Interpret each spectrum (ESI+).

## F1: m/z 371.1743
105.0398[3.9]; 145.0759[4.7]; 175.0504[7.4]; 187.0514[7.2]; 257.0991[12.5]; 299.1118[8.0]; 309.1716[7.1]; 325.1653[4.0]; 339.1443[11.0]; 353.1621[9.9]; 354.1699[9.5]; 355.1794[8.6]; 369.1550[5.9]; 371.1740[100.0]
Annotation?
Neutral losses: H2O to 353.1621. Elutes at 2.8 min.

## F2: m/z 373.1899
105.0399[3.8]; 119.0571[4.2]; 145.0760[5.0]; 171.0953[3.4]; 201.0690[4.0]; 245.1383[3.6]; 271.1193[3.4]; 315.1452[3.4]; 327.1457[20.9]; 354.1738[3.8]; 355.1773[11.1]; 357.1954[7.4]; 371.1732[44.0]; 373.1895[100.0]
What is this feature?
Unknown. Elutes at 2.7 min.

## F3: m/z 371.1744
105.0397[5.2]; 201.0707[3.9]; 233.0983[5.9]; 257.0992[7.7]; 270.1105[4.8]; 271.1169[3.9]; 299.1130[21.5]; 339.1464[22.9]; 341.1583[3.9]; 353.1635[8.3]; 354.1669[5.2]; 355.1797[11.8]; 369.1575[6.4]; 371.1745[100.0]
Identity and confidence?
Neutral losses: H2O to 353.1635, CH4O to 339.1464. Elutes at 2.8 min.

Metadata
Organism: Sarcophyton glaucum
Mass spectrometer: maXis
Preparation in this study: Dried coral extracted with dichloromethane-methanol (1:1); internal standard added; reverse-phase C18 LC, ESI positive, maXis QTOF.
Method: C18 reverse phase, ESI positive, maXis
Extract: dichloromethane-methanol (1:1)
Genotype: clade D
Material: soft coral tissue, dried
Latitude and longitude as deposited: 7.54 N, 134.47 E
Study: Sarcophyton coral samples from Palau
